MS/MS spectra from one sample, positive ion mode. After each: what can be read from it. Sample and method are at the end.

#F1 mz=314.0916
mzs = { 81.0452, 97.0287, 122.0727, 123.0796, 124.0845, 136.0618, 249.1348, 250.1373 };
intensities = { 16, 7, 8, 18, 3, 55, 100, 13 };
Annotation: Fragments with one fitting formula: 97.0287 C5H5O2+, 81.0452 C4H5N2+. Eluted at 0.7 min.

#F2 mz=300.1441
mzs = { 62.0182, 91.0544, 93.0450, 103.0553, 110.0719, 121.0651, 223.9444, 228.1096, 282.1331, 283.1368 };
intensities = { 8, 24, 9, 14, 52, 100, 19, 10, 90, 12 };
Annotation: Mass differences fit H2O to 282.1331. Fragments with one fitting formula: 121.0651 C8H9O+, 93.0450 C5H5N2+, 91.0544 C7H7+. Eluted at 0.7 min.

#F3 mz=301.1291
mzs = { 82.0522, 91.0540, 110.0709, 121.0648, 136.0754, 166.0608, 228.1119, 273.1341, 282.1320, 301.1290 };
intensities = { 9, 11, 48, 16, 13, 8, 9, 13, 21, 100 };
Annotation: Likely formula C15H16N4O3 ([M+H]+, ion C15H17N4O3+). Likely class: Carboxylic acids and derivatives. Eluted at 0.8 min.

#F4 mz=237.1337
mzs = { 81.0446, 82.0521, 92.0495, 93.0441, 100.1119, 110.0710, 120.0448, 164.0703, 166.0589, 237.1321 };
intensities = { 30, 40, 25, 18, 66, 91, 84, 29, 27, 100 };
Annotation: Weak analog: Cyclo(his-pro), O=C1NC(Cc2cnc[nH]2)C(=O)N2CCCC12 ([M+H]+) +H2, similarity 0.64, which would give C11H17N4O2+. Ranked ion formulas (unconfirmed): C11H17N4O2+, score 0.34. Fragments with one fitting formula: 110.0710 C5H8N3+, 100.1119 C6H14N+, 93.0441 C5H5N2+, 92.0495 C6H6N+, 81.0446 C4H5N2+. Eluted at 0.8 min.

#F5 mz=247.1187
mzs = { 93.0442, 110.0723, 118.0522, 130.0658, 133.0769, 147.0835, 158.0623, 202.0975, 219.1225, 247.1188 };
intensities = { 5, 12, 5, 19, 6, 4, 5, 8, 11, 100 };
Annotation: Best ion formula, uncertain: C12H15N4O2+. Eluted at 0.9 min.

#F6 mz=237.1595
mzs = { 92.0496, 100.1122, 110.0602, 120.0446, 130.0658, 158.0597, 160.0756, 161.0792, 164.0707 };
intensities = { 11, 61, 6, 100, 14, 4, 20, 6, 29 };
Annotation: Likely Procaine, CCN(CC)CCOC(=O)c1ccc(N)cc1 (C13H20N2O2, [M+H]+). Likely class: Benzene and substituted derivatives. Eluted at 1.1 min.
Structure candidates for C13H20N2O2 [M+H]+, most likely first: Procaine, CCN(CC)CCOC(=O)c1ccc(N)cc1, p=87% | Metabutethamine, CC(C)CNCCOC(=O)c1cccc(N)c1, p=4% | other, p=9%

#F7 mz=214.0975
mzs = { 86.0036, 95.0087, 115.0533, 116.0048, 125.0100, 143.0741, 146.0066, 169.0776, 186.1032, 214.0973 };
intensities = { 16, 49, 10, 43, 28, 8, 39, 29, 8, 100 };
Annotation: Mass differences fit CO to 186.1032. Fragments with one fitting formula: 115.0533 C9H7+. Eluted at 1.2 min.

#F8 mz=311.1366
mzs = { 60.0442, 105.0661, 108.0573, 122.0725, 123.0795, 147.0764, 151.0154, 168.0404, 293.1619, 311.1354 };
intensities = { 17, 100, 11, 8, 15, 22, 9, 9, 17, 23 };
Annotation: Mass differences fit C8H13NO5 to 108.0573. Fragments with one fitting formula: 147.0764 C5H11N2O3+, 60.0442 C2H6NO+. Eluted at 1.5 min.

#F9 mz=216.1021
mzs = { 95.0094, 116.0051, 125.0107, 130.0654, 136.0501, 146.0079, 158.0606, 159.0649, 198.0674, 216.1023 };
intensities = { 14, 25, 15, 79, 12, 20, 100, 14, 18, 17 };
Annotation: Likely formula C13H13NO2 ([M+H]+, ion C13H14NO2+). Eluted at 1.8 min.

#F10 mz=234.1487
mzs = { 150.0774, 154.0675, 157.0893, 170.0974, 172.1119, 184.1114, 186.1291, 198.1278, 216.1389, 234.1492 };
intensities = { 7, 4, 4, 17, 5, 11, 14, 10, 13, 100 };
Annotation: Ion formula C14H20NO2+; adduct and structure open. A better scan would help confirm this. Eluted at 2.1 min.

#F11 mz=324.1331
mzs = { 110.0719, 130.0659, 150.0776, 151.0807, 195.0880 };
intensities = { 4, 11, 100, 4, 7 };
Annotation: Fragments with one fitting formula: 130.0659 C9H8N+. Eluted at 2.6 min.

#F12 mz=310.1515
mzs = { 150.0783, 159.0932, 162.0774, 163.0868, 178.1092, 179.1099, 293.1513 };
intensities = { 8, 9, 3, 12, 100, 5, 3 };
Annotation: Likely formula C13H19N5O4 ([M+H]+, ion C13H20N5O4+). Likely class: Purine nucleosides. Eluted at 2.9 min.
Structure candidates for C13H19N5O4 [M+H]+, most likely first: CC(C)c1nc2c(N)ncnc2n1C1OC(CO)C(O)C1O (in silico), p=13% | CC(C)c1nc(N)c2ncn(C3OC(CO)C(O)C3O)c2n1, p=6% | other, p=81%

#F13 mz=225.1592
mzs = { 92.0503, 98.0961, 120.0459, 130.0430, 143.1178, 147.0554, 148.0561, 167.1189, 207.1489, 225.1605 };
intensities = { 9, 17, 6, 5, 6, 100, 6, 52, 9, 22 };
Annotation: Best ion formula, uncertain: C12H21N2O2+. A better scan would help confirm this. Some main peaks are unassigned, so the spectrum may be mixed. Eluted at 3.1 min.

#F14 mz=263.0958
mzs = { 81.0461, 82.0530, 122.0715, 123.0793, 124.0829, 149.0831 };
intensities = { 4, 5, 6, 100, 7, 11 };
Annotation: Ranked ion formulas (unconfirmed): C12H15N4OS+, score 0.62. Eluted at 3.3 min.

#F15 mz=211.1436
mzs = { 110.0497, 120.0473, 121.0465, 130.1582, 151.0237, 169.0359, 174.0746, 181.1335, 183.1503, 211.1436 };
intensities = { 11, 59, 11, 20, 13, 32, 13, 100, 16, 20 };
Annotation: Likely formula C11H18N2O2 ([M+H]+, ion C11H19N2O2+). Eluted at 3.4 min.

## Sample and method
Sample origin: Streptomyces sp. BRA-346
Acquired on: ESI-qQTOF Impact II
Dose: 50 uM
Treatment: sodium butyrate
Medium: A1 medium
Dataset: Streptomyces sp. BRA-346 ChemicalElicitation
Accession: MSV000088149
